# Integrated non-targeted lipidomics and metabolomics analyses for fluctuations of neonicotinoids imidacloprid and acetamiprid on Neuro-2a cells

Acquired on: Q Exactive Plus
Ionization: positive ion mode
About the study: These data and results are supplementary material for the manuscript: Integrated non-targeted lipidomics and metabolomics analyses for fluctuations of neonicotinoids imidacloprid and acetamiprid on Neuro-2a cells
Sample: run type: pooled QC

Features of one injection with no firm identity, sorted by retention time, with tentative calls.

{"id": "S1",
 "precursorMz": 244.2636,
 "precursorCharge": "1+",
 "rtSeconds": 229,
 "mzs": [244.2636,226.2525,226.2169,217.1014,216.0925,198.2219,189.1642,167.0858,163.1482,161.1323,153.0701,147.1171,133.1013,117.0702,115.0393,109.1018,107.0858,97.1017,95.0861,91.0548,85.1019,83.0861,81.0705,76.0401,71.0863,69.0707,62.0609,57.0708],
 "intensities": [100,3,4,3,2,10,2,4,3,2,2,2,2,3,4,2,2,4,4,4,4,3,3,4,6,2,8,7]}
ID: Ion formula C15H34NO+; adduct and structure open.

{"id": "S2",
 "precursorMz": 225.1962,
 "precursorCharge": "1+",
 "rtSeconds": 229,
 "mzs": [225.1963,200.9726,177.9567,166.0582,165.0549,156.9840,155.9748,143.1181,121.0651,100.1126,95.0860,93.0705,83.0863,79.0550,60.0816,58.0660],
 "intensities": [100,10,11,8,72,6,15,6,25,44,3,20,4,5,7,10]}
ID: Best ion formula, uncertain: C13H25N2O+.

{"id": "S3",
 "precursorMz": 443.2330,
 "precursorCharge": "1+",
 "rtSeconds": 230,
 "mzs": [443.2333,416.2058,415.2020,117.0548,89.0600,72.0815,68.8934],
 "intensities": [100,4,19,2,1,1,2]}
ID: Best ion formula, uncertain: C28H31N2O3+. (p = 0.77).
Annotated peaks: m/z 72.0815 C4H10N+; m/z 117.0548 C5H9O3+; m/z 415.2020 C26H27N2O3+ loss of C2H4; m/z 443.2333 C28H31N2O3+ precursor

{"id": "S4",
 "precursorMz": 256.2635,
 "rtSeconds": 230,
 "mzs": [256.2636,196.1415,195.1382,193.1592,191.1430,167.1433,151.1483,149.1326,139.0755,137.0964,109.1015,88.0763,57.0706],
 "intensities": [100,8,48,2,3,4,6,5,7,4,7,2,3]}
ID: Best ion formula, uncertain: C16H34NO+. This ion alone may not settle the call.

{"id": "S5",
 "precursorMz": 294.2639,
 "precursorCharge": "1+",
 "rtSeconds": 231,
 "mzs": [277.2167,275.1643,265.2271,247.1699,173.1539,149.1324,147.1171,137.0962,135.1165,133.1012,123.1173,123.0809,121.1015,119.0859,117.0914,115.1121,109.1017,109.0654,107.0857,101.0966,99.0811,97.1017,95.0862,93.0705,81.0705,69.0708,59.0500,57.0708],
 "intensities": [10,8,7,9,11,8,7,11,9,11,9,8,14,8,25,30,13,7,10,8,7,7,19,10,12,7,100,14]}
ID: C15H36NO4+; most likely C15H32O4 as [M+NH4]+. No structure assigned. (p = 0.80).
Annotated peaks: m/z 57.0708 C4H9+; m/z 59.0500 C3H7O+; m/z 69.0708 C5H9+; m/z 81.0705 C6H9+; m/z 93.0705 C7H9+; m/z 95.0862 C7H11+ loss of C8H25NO4; m/z 97.1017 C7H13+ loss of C8H23NO4; m/z 99.0811 C6H11O+ loss of C9H25NO3; m/z 101.0966 C6H13O+ loss of C9H23NO3; m/z 107.0857 C8H11+ loss of C7H25NO4; m/z 109.0654 C7H9O+ loss of C8H27NO3; m/z 109.1017 C8H13+ loss of C7H23NO4; m/z 115.1121 C7H15O+ loss of C8H21NO3; m/z 117.0914 C6H13O2+ loss of C9H23NO2; m/z 119.0859 C9H11+ loss of C6H25NO4; m/z 121.1015 C9H13+ loss of C6H23NO4; m/z 123.0809 C8H11O+ loss of C7H25NO3; m/z 123.1173 C9H15+ loss of C6H21NO4; m/z 133.1012 C10H13+ loss of C5H23NO4; m/z 135.1165 C10H15+ loss of C5H21NO4; m/z 137.0962 C9H13O+ loss of C6H23NO3; m/z 147.1171 C11H15+ loss of C4H21NO4; m/z 149.1324 C11H17+ loss of C4H19NO4

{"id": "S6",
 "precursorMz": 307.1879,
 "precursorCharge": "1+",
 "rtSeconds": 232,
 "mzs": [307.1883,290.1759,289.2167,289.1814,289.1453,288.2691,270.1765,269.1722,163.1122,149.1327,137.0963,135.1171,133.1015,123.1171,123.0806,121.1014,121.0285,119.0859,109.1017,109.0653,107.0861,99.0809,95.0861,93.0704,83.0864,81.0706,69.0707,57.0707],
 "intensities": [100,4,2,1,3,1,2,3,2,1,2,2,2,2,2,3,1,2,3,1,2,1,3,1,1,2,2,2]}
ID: C16H28NaO4+; most likely C16H28O4 as [M+Na]+. No structure assigned. (p = 0.71).
Annotated peaks: m/z 57.0707 C4H9+; m/z 69.0707 C5H9+; m/z 81.0706 C6H9+; m/z 83.0864 C6H11+; m/z 93.0704 C7H9+; m/z 95.0861 C7H11+; m/z 99.0809 C6H11O+; m/z 107.0861 C8H11+; m/z 109.0653 C7H9O+ loss of C9H19NaO3; m/z 109.1017 C8H13+ loss of C8H15NaO4; m/z 119.0859 C9H11+ loss of C7H17NaO4; m/z 121.0285 C7H5O2+ loss of C9H23NaO2; m/z 121.1014 C9H13+ loss of C7H15NaO4; m/z 123.0806 C8H11O+ loss of C8H17NaO3; m/z 123.1171 C9H15+ loss of C7H13NaO4; m/z 133.1015 C10H13+ loss of C6H15NaO4; m/z 135.1171 C10H15+ loss of C6H13NaO4; m/z 137.0963 C9H13O+ loss of C7H15NaO3; m/z 149.1327 C11H17+ loss of C5H11NaO4; m/z 163.1122 C11H15O+ loss of C5H13NaO3; m/z 307.1883 C16H28NaO4+ precursor

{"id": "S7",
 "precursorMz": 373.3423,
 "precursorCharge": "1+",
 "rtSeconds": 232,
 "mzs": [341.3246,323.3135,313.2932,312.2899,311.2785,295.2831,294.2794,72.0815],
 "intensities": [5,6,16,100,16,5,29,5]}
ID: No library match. Candidate ion formulas, none certain: C21H45N2O3+ (score 0.32, explains 59%).

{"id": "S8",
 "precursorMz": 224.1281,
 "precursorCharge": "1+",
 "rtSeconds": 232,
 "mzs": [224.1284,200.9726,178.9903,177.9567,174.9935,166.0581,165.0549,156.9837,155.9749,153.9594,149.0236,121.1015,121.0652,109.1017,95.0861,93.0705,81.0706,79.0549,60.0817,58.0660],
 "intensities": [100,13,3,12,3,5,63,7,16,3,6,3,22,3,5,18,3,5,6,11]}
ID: Best ion formula, uncertain: C12H18NO3+. (p = 0.76).
Annotated peaks: m/z 58.0660 C3H8N+ loss of C9H10O3; m/z 60.0817 C3H10N+ loss of C9H8O3; m/z 79.0549 C6H7+ loss of C6H11NO3; m/z 81.0706 C6H9+ loss of C6H9NO3; m/z 93.0705 C7H9+ loss of C5H9NO3; m/z 95.0861 C7H11+ loss of C5H7NO3; m/z 109.1017 C8H13+ loss of C4H5NO3; m/z 121.0652 C8H9O+ loss of C4H9NO2; m/z 121.1015 C9H13+ loss of C3H5NO3; m/z 165.0549 C9H9O3+ loss of C3H9N; m/z 224.1284 C12H18NO3+ precursor

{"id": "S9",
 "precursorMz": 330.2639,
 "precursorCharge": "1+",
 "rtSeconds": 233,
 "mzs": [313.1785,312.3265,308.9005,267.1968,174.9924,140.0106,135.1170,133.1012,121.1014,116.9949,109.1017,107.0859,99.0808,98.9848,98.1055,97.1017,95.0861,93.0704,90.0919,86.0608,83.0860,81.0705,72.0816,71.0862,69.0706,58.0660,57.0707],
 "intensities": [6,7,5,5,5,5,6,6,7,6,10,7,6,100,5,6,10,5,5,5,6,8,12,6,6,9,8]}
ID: Ion formula C18H36NO4+; adduct and structure open.

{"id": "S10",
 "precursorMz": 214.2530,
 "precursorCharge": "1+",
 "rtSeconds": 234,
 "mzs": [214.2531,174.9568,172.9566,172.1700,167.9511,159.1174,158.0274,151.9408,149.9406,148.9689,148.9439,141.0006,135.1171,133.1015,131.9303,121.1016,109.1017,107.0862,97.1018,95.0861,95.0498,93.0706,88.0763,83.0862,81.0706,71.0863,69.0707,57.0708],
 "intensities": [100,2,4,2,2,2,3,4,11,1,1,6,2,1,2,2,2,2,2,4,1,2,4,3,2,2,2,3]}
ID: Best ion formula, uncertain: C14H32N+.

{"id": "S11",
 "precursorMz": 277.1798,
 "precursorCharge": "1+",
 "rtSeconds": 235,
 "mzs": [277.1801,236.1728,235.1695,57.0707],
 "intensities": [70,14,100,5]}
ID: C17H25O3+; most likely C17H24O3 as [M+H]+. No structure assigned. (p = 0.73).
Chance of each structure for C17H24O3 [M+H]+: (2,6-ditert-butyl-4-formylphenyl) acetate, CC(=O)Oc1c(C(C)(C)C)cc(C=O)cc1C(C)(C)C, p=0.37; (3,6-ditert-butyl-2-formylphenyl) acetate, CC(=O)Oc1c(C(C)(C)C)ccc(C(C)(C)C)c1C=O, p=0.05; (2,4-ditert-butyl-6-formylphenyl) acetate, CC(=O)Oc1c(C=O)cc(C(C)(C)C)cc1C(C)(C)C, p=0.04; not listed, p=0.54
Annotated peaks: m/z 57.0707 C4H9+; m/z 235.1695 C15H23O2+ loss of C2H2O; m/z 277.1801 C17H25O3+ precursor

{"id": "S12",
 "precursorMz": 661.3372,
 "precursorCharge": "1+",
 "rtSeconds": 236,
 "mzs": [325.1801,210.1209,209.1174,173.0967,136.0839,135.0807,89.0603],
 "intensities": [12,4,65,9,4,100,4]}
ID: Tentatively CC(C)(c1ccc(OCC(O)CO)cc1)c1ccc(OCC(O)COc2ccc(C(C)(C)c3ccc(OCC(O)CO)cc3)cc2)cc1 (C39H48O9, [M+H]+). (p = 0.66).
Chance of each structure for C39H48O9 [M+H]+: CC(C)(c1ccc(OCC(O)CO)cc1)c1ccc(OCC(O)COc2ccc(C(C)(C)c3ccc(OCC(O)CO)cc3)cc2)cc1, p=0.66; COC(O)COc1ccc(C(C)(C)c2ccc(OCC(O)COc3ccc(C(C)(C)c4ccc(OCC(O)OC)cc4)cc3)cc2)cc1, p=0.11; not listed, p=0.23
Annotated peaks: m/z 135.0807 C9H11O+; m/z 173.0967 C12H13O+; m/z 209.1174 C12H17O3+; m/z 325.1801 C21H25O3+

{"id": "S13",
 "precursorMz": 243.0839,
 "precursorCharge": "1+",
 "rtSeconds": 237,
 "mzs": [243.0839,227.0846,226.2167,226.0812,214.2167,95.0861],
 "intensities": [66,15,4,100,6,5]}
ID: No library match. Candidate ion formulas, none certain: C15H15OS+ (score 0.84, explains 67%).

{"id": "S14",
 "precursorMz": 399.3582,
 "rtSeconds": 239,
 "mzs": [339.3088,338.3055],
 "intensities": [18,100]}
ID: Best ion formula, uncertain: C23H47N2O3+. (p = 0.64).
Chance of each structure for C23H46N2O3 [M+H]+: CCCCCCC(O)CC=CCCCCCCCC(=O)NCCC[N+](C)(C)[O-], p=0.14; not listed, p=0.86
Annotated peaks: m/z 338.3055 C21H40NO2+ loss of C2H7NO

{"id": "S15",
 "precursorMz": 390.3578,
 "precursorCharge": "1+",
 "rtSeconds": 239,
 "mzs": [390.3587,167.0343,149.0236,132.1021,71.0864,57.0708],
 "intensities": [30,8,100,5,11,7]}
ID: Ion formula C22H48NO4+; adduct and structure open.

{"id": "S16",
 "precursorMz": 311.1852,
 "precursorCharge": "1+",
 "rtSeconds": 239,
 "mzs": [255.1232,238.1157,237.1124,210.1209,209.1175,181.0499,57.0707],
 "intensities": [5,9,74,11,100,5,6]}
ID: C17H27O5+; most likely C17H26O5 as [M+H]+. No structure assigned. (p = 0.82).
Annotated peaks: m/z 57.0707 C4H9+; m/z 181.0499 C9H9O4+ loss of C8H18O; m/z 209.1175 C12H17O3+ loss of C5H10O2; m/z 237.1124 C13H17O4+ loss of C4H10O; m/z 255.1232 C13H19O5+ loss of C4H8

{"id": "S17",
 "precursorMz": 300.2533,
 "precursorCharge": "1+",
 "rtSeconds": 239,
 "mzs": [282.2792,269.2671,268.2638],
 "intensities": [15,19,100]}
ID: Best ion formula, uncertain: C17H34NO3+.

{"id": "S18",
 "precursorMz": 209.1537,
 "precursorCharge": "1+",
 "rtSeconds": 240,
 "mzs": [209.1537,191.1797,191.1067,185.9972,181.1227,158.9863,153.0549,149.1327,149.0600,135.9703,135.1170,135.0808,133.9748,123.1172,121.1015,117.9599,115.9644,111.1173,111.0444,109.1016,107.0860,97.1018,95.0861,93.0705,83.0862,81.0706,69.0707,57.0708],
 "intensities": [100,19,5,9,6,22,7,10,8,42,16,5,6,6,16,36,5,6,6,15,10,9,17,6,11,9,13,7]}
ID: Ion formula C13H21O2+; adduct and structure open. (p = 0.99).
Annotated peaks: m/z 57.0708 C4H9+ loss of C9H12O2; m/z 69.0707 C5H9+ loss of C8H12O2; m/z 81.0706 C6H9+ loss of C7H12O2; m/z 83.0862 C6H11+ loss of C7H10O2; m/z 93.0705 C7H9+ loss of C6H12O2; m/z 95.0861 C7H11+ loss of C6H10O2; m/z 97.1018 C7H13+ loss of C6H8O2; m/z 107.0860 C8H11+ loss of C5H10O2; m/z 109.1016 C8H13+ loss of C5H8O2; m/z 111.0444 C6H7O2+ loss of C7H14; m/z 111.1173 C8H15+ loss of C5H6O2; m/z 121.1015 C9H13+ loss of C4H8O2; m/z 123.1172 C9H15+ loss of C4H6O2; m/z 135.0808 C9H11O+ loss of C4H10O; m/z 135.1170 C10H15+ loss of C3H6O2; m/z 149.1327 C11H17+ loss of C2H4O2; m/z 181.1227 C11H17O2+ loss of C2H4; m/z 209.1537 C13H21O2+ precursor

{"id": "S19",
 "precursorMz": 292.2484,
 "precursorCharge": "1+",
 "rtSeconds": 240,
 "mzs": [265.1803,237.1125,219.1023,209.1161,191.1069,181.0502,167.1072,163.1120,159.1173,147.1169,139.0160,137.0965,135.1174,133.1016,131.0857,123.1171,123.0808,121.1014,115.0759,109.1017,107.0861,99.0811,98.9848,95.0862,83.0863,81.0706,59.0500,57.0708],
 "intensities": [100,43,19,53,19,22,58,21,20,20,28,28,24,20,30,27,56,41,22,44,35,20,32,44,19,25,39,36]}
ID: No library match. No formula scored well. Fragments with one fitting formula: 83.0863 C6H11+, 81.0706 C6H9+.
